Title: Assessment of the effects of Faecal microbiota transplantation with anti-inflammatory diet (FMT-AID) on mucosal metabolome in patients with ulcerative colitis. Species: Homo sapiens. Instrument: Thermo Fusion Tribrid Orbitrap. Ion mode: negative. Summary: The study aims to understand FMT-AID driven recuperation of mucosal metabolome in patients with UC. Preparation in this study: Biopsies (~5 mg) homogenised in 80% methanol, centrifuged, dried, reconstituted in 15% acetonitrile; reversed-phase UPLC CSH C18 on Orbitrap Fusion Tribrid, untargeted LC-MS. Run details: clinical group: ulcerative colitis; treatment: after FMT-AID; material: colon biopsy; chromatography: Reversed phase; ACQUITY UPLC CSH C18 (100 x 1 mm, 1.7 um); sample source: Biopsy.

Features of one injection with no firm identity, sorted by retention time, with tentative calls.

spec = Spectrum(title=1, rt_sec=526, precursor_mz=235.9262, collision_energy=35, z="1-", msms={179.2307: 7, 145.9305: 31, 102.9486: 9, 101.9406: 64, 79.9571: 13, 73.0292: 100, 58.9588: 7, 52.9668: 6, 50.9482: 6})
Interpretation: Reads as inorganic or metal-containing ion.

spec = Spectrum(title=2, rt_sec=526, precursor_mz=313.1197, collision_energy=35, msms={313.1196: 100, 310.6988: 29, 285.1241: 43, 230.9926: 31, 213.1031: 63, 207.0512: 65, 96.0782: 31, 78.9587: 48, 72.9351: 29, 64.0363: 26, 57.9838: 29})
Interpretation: Ion formula C17H17N2O4-; adduct and structure open. A better scan would help confirm this.

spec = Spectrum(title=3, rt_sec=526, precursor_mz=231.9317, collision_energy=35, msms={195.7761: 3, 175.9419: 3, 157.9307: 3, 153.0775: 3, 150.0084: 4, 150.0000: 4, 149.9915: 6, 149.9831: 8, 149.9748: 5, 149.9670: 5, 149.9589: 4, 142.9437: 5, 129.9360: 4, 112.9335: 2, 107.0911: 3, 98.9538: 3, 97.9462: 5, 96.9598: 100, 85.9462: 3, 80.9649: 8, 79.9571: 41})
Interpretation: Reads as inorganic or metal-containing ion. The spectrum may be mixed.

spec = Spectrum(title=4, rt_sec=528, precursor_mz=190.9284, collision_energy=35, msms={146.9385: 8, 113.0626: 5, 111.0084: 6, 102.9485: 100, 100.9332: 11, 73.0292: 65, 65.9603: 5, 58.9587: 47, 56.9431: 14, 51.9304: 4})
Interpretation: Reads as inorganic or metal-containing ion. The spectrum may be mixed.

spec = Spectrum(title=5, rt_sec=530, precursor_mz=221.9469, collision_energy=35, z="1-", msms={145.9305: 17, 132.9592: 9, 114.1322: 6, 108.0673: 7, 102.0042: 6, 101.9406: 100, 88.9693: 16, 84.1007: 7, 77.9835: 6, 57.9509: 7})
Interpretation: Reads as inorganic or metal-containing ion.

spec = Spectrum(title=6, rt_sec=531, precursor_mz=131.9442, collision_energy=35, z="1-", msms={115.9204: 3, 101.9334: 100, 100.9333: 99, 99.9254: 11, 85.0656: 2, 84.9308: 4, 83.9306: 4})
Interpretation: Reads as inorganic or metal-containing ion.

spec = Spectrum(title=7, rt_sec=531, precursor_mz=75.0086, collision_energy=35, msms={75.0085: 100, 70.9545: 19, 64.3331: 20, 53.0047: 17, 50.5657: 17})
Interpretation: Ion formula C2H3O3-; adduct and structure open. May be an in-source fragment.

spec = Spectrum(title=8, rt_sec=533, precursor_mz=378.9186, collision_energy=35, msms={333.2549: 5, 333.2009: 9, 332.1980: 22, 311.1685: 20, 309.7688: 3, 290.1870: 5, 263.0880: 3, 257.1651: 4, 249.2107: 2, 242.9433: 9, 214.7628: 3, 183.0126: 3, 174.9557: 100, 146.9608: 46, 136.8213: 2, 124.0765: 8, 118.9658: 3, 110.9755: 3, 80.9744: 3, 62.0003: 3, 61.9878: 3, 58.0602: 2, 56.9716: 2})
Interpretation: Reads as inorganic or metal-containing ion.

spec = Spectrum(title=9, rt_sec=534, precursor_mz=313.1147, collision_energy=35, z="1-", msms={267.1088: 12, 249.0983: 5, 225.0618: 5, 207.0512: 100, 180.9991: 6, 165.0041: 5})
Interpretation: Losses from the precursor: CH2O2 to 267.1088. Formula candidates: C12H25O5S2- (score 0.09, explains 95%).

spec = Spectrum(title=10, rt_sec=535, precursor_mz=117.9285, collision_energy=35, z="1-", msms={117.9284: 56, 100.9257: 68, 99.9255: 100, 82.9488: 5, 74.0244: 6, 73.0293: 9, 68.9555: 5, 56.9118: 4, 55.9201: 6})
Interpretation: Reads as inorganic or metal-containing ion.

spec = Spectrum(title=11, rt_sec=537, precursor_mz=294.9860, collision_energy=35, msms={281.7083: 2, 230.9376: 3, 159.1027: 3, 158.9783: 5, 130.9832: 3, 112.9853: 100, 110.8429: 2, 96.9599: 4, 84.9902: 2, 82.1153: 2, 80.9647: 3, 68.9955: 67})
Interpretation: Reads as inorganic or metal-containing ion.

spec = Spectrum(title=12, rt_sec=537, precursor_mz=112.9855, collision_energy=35, msms={112.9853: (5, "C2F3O2- (precursor)"), 84.9904: 4, 68.9954: (100, "CF3- (loss of CO2)")})
Interpretation: [M-H]- of C2HF3O2, probably Trifluoroacetic acid, O=C(O)C(F)(F)F.
Candidates for C2HF3O2 [M-H]-, with the chance of each: 0.81 Trifluoroacetic acid, O=C(O)C(F)(F)F; 0.19 none of these

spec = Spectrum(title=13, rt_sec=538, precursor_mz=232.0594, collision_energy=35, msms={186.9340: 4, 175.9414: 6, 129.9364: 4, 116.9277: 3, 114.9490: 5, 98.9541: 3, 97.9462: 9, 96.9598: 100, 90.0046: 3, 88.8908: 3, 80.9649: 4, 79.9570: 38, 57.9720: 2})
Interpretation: Reads as inorganic or metal-containing ion.

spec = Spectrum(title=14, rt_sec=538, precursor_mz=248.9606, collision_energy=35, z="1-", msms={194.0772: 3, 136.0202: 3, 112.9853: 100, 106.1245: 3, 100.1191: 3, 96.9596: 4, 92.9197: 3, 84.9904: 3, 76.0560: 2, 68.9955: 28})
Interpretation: Reads as inorganic or metal-containing ion.

spec = Spectrum(title=15, rt_sec=540, precursor_mz=159.1026, collision_energy=35, z="1-", msms={159.1023: (50, "C8H15O3- (precursor)"), 154.0134: 6, 146.8168: 6, 141.1457: 5, 130.9834: 27, 121.0292: 7, 113.0968: (100, "C7H13O- (loss of CH2O2)"), 102.9883: 39, 97.0655: (7, "C6H9O- (loss of C2H6O2)"), 83.0500: (9, "C5H7O- (loss of C3H8O2)"), 81.9032: 5, 65.0667: 6, 55.9160: 6})
Interpretation: Ion formula probably C8H15O3-.

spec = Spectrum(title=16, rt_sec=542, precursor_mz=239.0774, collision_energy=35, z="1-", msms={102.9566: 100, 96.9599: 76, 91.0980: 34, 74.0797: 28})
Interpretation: Ion formula probably C8H15O8-. Much of the strong signal is not assigned to this ion.

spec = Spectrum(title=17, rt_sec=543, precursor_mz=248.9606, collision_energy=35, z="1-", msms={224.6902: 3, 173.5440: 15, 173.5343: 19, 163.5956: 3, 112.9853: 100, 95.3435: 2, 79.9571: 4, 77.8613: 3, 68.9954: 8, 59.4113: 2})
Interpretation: Reads as inorganic or metal-containing ion. A better scan would help confirm this.

spec = Spectrum(title=18, rt_sec=544, precursor_mz=418.2350, collision_energy=35, z="1-", msms={372.2289: (100, "C21H30N3O3- (loss of CH2O2)")})
Interpretation: Ion formula probably C22H32N3O5-. A better scan would help confirm this.

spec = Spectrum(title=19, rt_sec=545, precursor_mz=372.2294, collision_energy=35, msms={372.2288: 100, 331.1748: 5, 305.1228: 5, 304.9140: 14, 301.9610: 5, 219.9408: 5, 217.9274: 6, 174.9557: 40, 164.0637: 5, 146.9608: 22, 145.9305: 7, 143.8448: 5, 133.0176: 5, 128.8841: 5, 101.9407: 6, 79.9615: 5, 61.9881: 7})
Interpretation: Ion formula probably C21H30N3O3-. This ion alone may not settle the call.
